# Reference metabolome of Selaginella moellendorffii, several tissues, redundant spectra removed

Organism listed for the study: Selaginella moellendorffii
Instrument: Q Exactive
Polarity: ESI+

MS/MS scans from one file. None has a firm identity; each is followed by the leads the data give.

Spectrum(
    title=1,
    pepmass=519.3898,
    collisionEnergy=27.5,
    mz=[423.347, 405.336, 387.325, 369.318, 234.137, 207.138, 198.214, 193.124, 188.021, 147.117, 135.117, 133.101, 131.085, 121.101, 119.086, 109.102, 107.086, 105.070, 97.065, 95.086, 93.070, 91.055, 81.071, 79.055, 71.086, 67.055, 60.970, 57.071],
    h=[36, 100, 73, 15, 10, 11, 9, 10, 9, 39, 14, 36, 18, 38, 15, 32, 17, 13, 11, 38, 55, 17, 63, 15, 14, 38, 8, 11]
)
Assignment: By mass alone: 147.117 C11H15+, 135.117 C10H15+, 133.101 C10H13+, 131.085 C10H11+, 121.101 C9H13+, 119.086 C9H11+, 109.102 C8H13+, 107.086 C8H11+, 105.070 C8H9+, 97.065 C6H9O+, 95.086 C7H11+, 93.070 C7H9+, 91.055 C7H7+, 79.055 C6H7+. Often a marker: 91.055 (benzyl or tropylium); isomers are possible.

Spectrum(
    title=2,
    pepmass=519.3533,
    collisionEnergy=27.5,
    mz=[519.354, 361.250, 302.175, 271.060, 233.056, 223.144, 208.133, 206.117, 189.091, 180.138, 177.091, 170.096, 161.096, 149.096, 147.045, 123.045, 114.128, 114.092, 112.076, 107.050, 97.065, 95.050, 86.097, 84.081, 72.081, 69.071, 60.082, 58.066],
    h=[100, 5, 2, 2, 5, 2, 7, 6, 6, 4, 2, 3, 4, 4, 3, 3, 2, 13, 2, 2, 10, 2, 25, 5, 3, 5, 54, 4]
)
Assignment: By mass alone: 170.096 C12H12N+, 149.096 C10H13O+, 123.045 C7H7O2+, 114.092 C6H12NO+, 97.065 C6H9O+, 86.097 C5H12N+, 84.081 C5H10N+, 72.081 C4H10N+. Often a marker: 86.097 (leucine or isoleucine immonium); isomers are possible.

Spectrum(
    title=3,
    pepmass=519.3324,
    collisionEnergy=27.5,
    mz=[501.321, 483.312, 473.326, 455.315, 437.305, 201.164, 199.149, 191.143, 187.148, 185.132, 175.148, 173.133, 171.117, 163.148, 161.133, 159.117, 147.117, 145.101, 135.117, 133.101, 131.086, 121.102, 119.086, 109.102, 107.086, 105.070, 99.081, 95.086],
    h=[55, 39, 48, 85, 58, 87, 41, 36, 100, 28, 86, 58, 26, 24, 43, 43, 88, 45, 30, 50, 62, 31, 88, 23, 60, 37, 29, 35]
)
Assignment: [M+H]+ of C30H46O7; a weak lead is CC1(C)CCC2(C(=O)O)CCC3(C)C(=CCC4C5(C)CC(O)C(O)C(C)(C(=O)O)C5CCC43C)C2C1O or something close to it. Likely class: Prenol lipids. Confidence 0.70.
Peak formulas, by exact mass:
- 501.321 C30H45O6+ loss of H2O
- 483.312 C30H43O5+ loss of 2 H2O
- 473.326 C29H45O5+ loss of CH2O2
- 455.315 C29H43O4+ loss of CH2O2 + H2O
- 437.305 C29H41O3+ loss of CH6O4
- 201.164 C15H21+
- 199.149 C15H19+
- 191.143 C13H19O+
- 187.148 C14H19+
- 185.132 C14H17+
- 175.148 C13H19+
- 173.133 C13H17+
- 171.117 C13H15+
- 163.148 C12H19+
- 161.133 C12H17+
- 159.117 C12H15+
- 147.117 C11H15+
- 145.101 C11H13+
- 135.117 C10H15+
- 133.101 C10H13+
- 131.086 C10H11+
- 121.102 C9H13+
- 119.086 C9H11+
- 109.102 C8H13+
- 107.086 C8H11+
- 105.070 C8H9+
- 99.081 C6H11O+
- 95.086 C7H11+
